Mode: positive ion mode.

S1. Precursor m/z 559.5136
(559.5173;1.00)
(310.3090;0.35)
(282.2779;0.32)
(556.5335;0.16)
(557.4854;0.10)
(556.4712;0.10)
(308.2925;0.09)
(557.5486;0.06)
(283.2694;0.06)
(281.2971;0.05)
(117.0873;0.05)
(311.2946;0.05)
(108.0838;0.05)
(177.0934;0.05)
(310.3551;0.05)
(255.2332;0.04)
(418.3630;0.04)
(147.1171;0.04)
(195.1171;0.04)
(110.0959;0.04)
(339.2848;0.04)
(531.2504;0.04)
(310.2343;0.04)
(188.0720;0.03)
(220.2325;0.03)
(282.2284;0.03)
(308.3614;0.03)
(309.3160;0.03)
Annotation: [M+Na]+ of C34H68N2O2; a weak lead is N-[2-(hexadecanoylamino)ethyl]hexadecanamide, CCCCCCCCCCCCCCCC(=O)NCCNC(=O)CCCCCCCCCCCCCCC or something close to it. Another ion of the same compound would help confirm this. tR 870 s.
Assigned peaks: m/z 559.5173 C34H68N2NaO2+ precursor; m/z 418.3630 C25H49NNaO2+; m/z 311.2946 C20H39O2+; m/z 310.3090 C20H40NO+; m/z 309.3160 C21H41O+; m/z 282.2779 C18H36NO+; m/z 255.2332 C16H31O2+; m/z 147.1171 C11H15+; m/z 110.0959 C7H12N+

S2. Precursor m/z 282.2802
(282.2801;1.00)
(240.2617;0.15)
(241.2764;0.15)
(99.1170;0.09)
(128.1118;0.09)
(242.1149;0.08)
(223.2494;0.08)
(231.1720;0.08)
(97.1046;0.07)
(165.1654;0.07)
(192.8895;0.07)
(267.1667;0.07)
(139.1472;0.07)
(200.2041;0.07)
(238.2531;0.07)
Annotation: Tentative composition C18H36NO+. A better scan would help confirm this. tR 873 s.

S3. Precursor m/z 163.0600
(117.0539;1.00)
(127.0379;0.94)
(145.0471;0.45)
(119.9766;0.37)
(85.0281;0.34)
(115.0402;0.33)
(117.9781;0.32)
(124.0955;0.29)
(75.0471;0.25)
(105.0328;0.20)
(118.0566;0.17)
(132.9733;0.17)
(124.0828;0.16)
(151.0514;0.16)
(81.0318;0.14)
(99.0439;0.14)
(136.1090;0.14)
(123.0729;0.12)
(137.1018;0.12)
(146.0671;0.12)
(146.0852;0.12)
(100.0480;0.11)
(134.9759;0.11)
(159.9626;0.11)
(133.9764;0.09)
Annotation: Ion formula C6H11O5+; adduct and structure open. tR 877 s.

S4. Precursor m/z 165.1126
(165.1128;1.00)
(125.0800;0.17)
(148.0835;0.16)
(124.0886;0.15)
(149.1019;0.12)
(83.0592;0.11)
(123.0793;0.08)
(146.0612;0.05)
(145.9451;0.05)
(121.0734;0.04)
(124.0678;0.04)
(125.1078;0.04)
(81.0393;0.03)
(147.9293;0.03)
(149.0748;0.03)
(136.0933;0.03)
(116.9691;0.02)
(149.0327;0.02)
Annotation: Ion formula C8H13N4+; adduct and structure open. A better scan would help confirm this. tR 878 s.

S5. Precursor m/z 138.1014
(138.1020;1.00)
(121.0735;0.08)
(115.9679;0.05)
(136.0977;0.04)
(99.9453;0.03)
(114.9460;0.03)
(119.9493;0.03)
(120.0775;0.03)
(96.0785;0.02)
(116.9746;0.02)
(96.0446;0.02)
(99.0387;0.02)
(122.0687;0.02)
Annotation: Tentative composition C7H12N3+. A better scan would help confirm this. tR 878 s.

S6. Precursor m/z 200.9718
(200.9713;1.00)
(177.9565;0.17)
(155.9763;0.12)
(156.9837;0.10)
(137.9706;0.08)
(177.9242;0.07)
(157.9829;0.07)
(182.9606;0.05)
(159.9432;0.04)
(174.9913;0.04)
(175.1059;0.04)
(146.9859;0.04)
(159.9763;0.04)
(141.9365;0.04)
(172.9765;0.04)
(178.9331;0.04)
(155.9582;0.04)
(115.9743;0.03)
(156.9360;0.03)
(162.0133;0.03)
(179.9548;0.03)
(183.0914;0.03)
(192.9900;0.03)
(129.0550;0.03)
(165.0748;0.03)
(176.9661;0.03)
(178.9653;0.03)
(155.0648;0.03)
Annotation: Precursor loses H2O to 182.9606, CO to 172.9765. tR 880 s.

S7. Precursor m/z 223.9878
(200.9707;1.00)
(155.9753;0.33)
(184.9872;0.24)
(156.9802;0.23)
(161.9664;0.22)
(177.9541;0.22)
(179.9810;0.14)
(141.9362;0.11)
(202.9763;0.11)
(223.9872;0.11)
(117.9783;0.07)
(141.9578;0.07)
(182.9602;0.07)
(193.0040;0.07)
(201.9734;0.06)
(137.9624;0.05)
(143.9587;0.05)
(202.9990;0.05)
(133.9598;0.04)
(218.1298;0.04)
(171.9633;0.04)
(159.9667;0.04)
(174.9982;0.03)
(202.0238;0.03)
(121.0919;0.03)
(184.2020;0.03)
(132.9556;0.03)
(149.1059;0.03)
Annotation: Reads as inorganic or metal-containing ion. tR 880 s.

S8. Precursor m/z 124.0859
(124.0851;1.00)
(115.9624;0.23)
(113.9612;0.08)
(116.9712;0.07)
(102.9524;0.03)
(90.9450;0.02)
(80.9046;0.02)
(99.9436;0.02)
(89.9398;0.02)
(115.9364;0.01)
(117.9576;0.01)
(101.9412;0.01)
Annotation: Reads as inorganic or metal-containing ion. tR 881 s.

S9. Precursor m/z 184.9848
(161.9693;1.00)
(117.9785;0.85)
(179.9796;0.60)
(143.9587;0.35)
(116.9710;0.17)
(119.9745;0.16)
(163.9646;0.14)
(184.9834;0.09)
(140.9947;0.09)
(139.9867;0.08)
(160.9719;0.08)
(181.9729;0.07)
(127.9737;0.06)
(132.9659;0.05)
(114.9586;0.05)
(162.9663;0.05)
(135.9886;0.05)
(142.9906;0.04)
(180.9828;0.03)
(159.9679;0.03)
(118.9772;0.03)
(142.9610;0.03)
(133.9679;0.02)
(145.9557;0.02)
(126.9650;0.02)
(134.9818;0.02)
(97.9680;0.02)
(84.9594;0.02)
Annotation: Reads as inorganic or metal-containing ion. tR 881 s.

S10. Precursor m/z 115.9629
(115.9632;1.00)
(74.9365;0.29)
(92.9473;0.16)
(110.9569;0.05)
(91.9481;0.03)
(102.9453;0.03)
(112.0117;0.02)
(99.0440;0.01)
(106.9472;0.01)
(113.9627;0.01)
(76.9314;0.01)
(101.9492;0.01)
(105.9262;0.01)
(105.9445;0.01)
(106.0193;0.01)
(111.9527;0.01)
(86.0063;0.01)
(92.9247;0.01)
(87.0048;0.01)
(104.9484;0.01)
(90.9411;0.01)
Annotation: Reads as inorganic or metal-containing ion. tR 881 s.

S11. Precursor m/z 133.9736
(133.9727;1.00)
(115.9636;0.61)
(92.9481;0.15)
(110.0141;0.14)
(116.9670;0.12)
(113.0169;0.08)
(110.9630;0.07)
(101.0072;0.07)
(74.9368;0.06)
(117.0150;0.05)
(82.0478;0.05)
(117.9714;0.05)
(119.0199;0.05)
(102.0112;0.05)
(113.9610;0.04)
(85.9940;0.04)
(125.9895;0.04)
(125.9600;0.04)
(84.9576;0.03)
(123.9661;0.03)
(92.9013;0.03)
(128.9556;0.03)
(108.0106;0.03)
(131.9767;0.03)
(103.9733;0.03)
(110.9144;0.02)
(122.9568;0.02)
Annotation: Reads as inorganic or metal-containing ion. tR 881 s.

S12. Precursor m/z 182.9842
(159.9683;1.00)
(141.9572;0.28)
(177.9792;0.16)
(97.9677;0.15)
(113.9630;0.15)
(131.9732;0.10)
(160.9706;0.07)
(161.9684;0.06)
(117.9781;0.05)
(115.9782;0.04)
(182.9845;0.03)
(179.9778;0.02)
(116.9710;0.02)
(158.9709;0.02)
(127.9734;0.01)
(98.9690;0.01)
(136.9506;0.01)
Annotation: Reads as inorganic or metal-containing ion. tR 883 s.

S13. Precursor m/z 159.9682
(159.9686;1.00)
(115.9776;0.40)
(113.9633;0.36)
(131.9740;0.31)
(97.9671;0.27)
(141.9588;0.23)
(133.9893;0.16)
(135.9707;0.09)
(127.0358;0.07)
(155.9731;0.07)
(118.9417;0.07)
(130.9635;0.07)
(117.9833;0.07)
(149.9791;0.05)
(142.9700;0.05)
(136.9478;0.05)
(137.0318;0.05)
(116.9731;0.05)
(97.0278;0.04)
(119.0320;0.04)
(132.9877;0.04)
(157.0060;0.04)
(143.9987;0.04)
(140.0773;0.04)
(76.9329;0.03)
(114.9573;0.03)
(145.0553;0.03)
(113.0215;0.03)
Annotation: Reads as inorganic or metal-containing ion. tR 883 s.

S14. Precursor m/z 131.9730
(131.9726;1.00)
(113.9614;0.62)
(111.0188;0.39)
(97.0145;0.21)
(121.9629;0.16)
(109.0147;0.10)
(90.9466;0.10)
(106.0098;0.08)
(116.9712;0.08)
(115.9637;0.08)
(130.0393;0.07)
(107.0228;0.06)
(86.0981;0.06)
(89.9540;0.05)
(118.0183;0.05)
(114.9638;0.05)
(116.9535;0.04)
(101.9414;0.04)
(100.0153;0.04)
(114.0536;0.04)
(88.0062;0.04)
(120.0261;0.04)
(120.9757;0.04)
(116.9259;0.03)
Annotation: Probably not a sample metabolite as such: iron adduct ion, FeC2H6NO2+. A better scan would help confirm this. tR 883 s.

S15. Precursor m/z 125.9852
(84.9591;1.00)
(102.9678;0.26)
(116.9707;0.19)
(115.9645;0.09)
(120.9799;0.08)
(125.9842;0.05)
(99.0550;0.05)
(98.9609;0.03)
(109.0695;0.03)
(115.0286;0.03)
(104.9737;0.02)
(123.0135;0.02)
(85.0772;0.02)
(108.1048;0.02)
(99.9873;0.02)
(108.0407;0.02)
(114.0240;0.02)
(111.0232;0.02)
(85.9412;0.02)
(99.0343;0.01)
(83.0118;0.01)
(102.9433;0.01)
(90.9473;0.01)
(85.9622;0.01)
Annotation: Reads as inorganic or metal-containing ion. tR 886 s.

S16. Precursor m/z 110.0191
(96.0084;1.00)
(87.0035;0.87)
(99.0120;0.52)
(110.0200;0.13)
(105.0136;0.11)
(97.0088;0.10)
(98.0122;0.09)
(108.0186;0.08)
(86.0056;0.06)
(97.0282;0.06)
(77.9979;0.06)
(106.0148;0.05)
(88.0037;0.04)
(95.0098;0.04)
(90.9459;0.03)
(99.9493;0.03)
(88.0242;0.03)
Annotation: Probably not a sample metabolite as such: magnesium adduct ion, MgC2H7O2Na+. tR 887 s.

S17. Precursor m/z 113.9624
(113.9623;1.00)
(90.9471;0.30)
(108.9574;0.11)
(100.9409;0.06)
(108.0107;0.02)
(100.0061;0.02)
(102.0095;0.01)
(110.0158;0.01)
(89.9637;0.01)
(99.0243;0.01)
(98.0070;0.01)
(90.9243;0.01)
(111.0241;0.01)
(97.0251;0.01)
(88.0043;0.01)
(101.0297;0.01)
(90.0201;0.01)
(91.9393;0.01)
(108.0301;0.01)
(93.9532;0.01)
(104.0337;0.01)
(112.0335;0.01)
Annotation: Reads as inorganic or metal-containing ion. A better scan would help confirm this. tR 887 s.

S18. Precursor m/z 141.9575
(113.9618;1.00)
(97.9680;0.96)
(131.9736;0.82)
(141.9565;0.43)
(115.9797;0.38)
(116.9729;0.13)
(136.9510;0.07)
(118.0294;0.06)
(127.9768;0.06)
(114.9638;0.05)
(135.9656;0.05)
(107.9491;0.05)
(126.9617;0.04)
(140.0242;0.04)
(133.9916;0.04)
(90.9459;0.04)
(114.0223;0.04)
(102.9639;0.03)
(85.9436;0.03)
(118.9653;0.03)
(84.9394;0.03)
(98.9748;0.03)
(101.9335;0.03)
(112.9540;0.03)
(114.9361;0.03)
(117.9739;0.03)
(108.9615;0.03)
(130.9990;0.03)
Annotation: Reads as inorganic or metal-containing ion. tR 887 s.

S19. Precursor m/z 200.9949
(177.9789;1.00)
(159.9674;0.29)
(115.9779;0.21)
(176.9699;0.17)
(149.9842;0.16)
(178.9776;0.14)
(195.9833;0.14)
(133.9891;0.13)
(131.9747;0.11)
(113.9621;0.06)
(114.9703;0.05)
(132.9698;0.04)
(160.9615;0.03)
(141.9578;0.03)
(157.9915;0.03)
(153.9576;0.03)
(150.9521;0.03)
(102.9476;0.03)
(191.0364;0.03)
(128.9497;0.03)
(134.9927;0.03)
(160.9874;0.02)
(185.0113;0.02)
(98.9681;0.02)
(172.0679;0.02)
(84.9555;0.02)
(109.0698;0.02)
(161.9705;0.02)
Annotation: Reads as inorganic or metal-containing ion. tR 890 s.

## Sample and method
Organism or sample type: Homo sapiens
MS platform: maXis
Run details: blank or medium control
Sample metadata: clinical group: cystic fibrosis; extract: ethyl acetate and methanol; material: sputum; method: Bruker maXis Impact II, C18 reversed-phase LC-MS/MS
Title: Longitudinal CF Sputum Samples
